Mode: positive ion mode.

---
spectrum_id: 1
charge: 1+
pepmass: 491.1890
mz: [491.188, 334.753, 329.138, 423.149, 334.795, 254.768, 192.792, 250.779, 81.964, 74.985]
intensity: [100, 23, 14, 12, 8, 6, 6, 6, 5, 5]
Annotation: Ion formula probably C23H32NaO10+. Another ion of the same compound would help confirm this. It comes off at 190 s.

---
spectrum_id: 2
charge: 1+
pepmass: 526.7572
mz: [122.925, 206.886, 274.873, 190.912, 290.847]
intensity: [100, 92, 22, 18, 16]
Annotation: Reads as inorganic or metal-containing ion. It comes off at 108 s.

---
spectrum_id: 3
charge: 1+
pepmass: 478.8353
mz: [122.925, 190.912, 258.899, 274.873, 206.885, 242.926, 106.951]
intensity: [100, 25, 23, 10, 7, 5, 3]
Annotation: Reads as inorganic or metal-containing ion. It comes off at 108 s.

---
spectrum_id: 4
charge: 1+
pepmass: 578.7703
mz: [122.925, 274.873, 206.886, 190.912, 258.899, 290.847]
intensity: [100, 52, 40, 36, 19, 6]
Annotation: Reads as inorganic or metal-containing ion. It comes off at 107 s.

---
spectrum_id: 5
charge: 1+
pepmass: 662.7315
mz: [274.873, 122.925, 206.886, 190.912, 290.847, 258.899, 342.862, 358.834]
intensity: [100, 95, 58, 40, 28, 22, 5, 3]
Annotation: Reads as inorganic or metal-containing ion. It comes off at 107 s.

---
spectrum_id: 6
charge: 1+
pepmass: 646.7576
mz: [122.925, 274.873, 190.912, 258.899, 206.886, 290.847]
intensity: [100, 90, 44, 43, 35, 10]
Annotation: Reads as inorganic or metal-containing ion. It comes off at 107 s.

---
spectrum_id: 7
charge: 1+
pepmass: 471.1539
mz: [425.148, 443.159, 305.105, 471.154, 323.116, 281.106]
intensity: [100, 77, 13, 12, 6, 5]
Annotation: Neutral losses: CO to 443.159, CH2O2 to 425.148. Tentative formulas, best first: C19H27N4O8S+ 0.30. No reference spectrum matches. It comes off at 194 s.

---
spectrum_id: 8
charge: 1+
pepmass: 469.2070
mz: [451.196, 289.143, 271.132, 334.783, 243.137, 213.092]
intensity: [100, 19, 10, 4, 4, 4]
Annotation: Ion C23H33O10+, likely [M+H]+ of C23H32O10; structure open. It comes off at 119 s.
Peak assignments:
  243.137 C16H19O2+
  271.132 C17H19O3+
  289.143 C17H21O4+
  451.196 C23H31O9+ (H2O lost)

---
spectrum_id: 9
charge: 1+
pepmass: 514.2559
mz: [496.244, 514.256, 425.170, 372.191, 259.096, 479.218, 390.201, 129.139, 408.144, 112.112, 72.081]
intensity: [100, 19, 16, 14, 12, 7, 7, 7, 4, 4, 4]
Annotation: Ion formula probably C27H36N3O7+. It comes off at 116 s.
Peak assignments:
  112.112 C7H14N+
  129.139 C7H17N2+
  259.096 C15H15O4+
  372.191 C20H26N3O4+
  425.170 C23H25N2O6+ (C4H11NO lost)
  479.218 C27H31N2O6+ (H2O + NH3 lost)
  496.244 C27H34N3O6+ (H2O lost)
  514.256 C27H36N3O7+ precursor

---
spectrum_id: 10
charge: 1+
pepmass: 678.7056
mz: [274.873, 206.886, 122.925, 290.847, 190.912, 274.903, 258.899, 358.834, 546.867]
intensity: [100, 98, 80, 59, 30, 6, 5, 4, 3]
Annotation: Reads as inorganic or metal-containing ion. It comes off at 108 s.

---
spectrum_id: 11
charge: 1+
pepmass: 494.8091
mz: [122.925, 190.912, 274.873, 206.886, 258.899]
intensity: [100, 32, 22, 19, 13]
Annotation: Reads as inorganic or metal-containing ion. It comes off at 108 s.

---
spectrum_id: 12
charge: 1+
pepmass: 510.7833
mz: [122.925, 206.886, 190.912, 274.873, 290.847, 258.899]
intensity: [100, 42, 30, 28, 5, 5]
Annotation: Reads as inorganic or metal-containing ion. It comes off at 108 s.

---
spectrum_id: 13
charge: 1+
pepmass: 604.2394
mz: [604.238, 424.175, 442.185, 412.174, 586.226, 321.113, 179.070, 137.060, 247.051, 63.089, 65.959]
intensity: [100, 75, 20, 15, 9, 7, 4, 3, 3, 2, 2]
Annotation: Ion formula probably C30H38NO12+. It comes off at 115 s.
Peak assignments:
  137.060 C8H9O2+
  179.070 C10H11O3+
  321.113 C20H17O4+
  424.175 C24H26NO6+
  442.185 C24H28NO7+
  604.238 C30H38NO12+ precursor

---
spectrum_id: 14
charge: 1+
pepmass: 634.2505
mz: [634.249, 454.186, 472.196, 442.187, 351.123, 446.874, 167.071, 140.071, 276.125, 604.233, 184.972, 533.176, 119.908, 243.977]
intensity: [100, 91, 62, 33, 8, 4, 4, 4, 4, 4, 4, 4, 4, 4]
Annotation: Ion formula probably C31H40NO13+. It comes off at 115 s.
Peak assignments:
  140.071 C7H10NO2+
  167.071 C9H11O3+
  351.123 C21H19O5+
  442.187 C24H28NO7+
  454.186 C25H28NO7+
  472.196 C25H30NO8+
  634.249 C31H40NO13+ precursor

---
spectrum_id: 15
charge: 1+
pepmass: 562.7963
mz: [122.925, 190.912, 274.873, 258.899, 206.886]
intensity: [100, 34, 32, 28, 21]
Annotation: Reads as inorganic or metal-containing ion. It comes off at 107 s.

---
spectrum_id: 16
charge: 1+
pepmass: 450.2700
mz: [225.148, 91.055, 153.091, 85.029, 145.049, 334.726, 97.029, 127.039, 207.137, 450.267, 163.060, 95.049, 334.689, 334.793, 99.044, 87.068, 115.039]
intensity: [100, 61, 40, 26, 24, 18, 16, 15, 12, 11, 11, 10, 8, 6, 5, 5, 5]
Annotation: Ion C21H40NO9+, likely [M+NH4]+ of C21H36O9; structure open. This scan alone may not settle the call. It comes off at 207 s.
Peak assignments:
  85.029 C4H5O2+
  91.055 C7H7+
  95.049 C6H7O+
  97.029 C5H5O2+
  99.044 C5H7O2+
  115.039 C5H7O3+
  127.039 C6H7O3+
  145.049 C6H9O4+
  153.091 C9H13O2+
  163.060 C6H11O5+
  207.137 C13H19O2+
  225.148 C13H21O3+
  450.267 C21H40NO9+ precursor

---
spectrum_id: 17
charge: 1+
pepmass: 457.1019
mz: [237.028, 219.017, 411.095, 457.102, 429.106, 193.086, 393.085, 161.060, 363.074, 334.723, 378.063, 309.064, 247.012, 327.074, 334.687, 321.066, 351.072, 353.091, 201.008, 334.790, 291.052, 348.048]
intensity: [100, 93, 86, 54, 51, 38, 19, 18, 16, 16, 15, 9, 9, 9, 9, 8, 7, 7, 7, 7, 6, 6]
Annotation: Reads as metal adduct ion. It comes off at 211 s.

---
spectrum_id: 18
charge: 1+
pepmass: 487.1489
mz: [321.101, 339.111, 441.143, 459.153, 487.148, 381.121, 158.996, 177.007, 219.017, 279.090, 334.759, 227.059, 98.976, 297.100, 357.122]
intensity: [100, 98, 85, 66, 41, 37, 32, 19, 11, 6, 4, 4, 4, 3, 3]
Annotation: Neutral losses: CO to 459.153, CH2O2 to 441.143. No confident formula. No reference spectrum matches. It comes off at 184 s.

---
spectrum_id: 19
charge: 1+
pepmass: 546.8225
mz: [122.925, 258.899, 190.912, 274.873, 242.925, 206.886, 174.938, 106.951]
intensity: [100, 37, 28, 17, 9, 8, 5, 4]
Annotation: Reads as inorganic or metal-containing ion. It comes off at 107 s.

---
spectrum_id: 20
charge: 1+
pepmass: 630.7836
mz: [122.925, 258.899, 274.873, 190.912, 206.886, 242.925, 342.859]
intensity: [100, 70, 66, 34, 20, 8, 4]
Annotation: Reads as inorganic or metal-containing ion. It comes off at 107 s.

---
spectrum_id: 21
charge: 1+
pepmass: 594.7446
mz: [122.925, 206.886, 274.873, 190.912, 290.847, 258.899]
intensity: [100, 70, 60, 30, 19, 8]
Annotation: Reads as inorganic or metal-containing ion. It comes off at 108 s.

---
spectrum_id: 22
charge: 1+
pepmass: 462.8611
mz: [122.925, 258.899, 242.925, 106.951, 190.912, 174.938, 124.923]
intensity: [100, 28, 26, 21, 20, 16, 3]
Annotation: Reads as inorganic or metal-containing ion. It comes off at 107 s.

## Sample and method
Organism: Lithospermum caroliniense
MS platform: Orbitrap Fusion
Study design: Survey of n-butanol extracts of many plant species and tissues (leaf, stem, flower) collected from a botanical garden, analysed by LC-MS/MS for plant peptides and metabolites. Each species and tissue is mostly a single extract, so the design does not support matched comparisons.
Material: leaf
Setting: botanical garden, adult live plants
Project: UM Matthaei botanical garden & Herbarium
Keywords: Plant peptides
Accession: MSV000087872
